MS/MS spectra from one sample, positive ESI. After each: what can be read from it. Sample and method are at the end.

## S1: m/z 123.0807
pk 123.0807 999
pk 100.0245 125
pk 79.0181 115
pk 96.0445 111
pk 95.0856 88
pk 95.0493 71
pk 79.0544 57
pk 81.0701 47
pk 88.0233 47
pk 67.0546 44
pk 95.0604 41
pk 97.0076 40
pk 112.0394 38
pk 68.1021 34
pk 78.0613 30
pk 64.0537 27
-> Precursor loses CO to 95.0856, C2H4 to 95.0493, C2H2O to 81.0701. Ion C8H11O+, likely [M+H]+ of C8H10O; structure open. It comes off at 11.9 min.

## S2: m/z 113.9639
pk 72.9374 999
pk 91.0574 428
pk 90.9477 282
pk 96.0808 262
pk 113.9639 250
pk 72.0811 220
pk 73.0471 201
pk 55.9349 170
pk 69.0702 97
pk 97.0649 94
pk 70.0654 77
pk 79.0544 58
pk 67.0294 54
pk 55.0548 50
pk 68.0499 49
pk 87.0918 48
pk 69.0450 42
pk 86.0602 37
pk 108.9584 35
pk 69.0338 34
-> Reads as iron adduct ion (FeC2H4NO+). (p = 0.97). It comes off at 12.0 min.

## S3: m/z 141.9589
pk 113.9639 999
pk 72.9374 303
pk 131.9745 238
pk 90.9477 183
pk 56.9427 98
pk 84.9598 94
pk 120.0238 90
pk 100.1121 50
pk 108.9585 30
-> Reads as inorganic or metal-containing ion. (p = 0.80). It comes off at 12.0 min.

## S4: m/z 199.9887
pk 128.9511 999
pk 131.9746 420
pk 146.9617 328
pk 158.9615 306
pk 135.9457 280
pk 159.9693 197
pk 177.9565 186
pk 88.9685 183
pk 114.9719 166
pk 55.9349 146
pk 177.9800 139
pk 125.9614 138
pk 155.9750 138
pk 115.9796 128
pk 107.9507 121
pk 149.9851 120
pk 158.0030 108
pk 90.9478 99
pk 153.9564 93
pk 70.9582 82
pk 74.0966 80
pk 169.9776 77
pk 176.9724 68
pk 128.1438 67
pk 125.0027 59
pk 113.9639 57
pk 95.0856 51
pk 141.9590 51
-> Reads as inorganic or metal-containing ion. (p = 0.80). It comes off at 11.9 min.

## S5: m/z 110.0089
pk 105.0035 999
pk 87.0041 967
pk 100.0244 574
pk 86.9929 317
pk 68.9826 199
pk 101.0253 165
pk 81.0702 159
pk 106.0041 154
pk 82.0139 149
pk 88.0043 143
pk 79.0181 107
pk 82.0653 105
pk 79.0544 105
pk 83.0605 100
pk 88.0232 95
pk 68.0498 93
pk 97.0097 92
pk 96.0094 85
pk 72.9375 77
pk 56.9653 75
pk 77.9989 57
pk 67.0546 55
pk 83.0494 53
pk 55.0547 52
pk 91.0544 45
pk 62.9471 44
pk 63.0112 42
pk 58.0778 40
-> Reads as magnesium adduct ion (MgC3H4NO2+). (p = 0.94). It comes off at 11.8 min.

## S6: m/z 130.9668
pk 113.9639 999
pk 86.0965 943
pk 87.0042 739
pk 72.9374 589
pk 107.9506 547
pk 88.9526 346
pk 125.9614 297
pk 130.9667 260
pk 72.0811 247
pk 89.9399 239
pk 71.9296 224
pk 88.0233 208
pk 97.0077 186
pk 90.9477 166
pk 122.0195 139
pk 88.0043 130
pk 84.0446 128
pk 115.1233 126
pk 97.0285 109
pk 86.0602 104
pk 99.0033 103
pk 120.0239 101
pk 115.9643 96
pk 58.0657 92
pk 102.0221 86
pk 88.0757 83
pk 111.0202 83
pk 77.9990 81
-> Reads as iron adduct ion (FeC2H5NO2+). (p = 0.97). It comes off at 12.0 min.

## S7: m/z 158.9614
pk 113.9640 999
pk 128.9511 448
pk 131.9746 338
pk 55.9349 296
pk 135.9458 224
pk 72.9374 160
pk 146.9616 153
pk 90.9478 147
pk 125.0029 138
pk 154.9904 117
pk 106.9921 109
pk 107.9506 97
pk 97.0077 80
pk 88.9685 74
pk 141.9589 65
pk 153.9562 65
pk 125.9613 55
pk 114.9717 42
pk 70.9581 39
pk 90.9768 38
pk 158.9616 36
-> Reads as inorganic or metal-containing ion. (p = 0.80). It comes off at 11.9 min.

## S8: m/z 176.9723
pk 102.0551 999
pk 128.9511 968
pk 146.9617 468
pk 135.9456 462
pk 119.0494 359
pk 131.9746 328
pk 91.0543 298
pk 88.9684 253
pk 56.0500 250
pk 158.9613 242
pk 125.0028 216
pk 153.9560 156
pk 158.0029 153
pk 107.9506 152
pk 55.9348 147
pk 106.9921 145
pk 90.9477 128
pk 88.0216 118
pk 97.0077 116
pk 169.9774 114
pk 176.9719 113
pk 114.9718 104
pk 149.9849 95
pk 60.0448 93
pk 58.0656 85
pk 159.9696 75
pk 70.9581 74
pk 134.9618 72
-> Reads as inorganic or metal-containing ion. (p = 0.80). It comes off at 11.7 min.

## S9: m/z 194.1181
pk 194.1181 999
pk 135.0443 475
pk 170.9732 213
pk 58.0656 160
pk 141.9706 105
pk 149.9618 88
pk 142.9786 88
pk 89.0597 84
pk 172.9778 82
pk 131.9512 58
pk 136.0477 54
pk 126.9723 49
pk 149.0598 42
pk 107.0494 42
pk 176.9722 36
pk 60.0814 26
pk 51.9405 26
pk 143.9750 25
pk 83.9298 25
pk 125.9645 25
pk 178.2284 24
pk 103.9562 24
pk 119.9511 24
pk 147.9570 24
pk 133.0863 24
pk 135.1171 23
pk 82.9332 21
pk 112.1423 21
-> Precursor loses C3H9N to 135.0443. Ion formula C11H16NO2+; adduct and structure open. A better scan would help confirm this. It comes off at 11.9 min.

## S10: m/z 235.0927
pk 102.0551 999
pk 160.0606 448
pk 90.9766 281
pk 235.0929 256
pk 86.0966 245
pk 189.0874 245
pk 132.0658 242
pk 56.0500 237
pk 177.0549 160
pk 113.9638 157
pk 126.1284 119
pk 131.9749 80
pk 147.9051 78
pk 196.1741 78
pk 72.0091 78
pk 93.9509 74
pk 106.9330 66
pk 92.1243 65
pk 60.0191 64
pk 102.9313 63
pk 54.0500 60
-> Precursor loses CH2O2 to 189.0874, C2H5NO2 to 160.0606. Ion C8H15N2O6+, likely [M+H]+ of C8H14N2O6; structure open. A better scan would help confirm this. (p = 0.76). It comes off at 11.7 min.
Chance of each structure for C8H14N2O6 [M+H]+: Ethylenediaminetriacetic acid, O=C(O)CNCCN(CC(=O)O)CC(=O)O 0.35; C=C(NCCN(CC(=O)O)CC(=O)O)OO 0.03; CC(NC(CC(=O)O)C(=O)O)C(N)C(=O)O 0.03; none of these 0.59

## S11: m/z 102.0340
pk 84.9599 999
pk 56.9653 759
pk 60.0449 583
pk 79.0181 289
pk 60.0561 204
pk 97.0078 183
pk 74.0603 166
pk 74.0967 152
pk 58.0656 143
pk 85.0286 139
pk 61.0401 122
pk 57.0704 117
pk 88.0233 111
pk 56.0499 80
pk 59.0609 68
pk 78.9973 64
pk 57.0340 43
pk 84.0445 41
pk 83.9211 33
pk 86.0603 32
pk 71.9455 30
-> Formula: undetermined. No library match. It comes off at 11.9 min.

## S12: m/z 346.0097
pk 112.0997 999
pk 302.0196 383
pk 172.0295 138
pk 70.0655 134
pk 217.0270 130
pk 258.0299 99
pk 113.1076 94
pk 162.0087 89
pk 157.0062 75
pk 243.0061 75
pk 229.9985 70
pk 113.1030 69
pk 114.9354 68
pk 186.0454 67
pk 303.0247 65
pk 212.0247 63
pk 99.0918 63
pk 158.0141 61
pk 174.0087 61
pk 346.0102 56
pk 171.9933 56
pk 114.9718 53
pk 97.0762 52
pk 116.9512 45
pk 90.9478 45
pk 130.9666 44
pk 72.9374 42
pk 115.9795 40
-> Precursor loses CO2 to 302.0196. Fragments with one fitting formula: 113.1076 C6H13N2+, 99.0918 C5H11N2+, 70.0655 C4H8N+. Formula: undetermined. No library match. It comes off at 11.9 min.

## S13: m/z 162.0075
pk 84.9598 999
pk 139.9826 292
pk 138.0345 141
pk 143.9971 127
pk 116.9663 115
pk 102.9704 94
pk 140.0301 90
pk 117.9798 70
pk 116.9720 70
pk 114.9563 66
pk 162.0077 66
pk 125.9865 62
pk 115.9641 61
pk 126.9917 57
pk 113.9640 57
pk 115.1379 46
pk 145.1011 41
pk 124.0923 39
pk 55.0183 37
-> Reads as inorganic or metal-containing ion. (p = 0.80). It comes off at 11.8 min.

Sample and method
Sample origin: Rattus norvegicus
Mass spectrometer: Q Exactive
Sample: sex: male
Dataset: Nicotine Feeding Response Metabolomics
MassIVE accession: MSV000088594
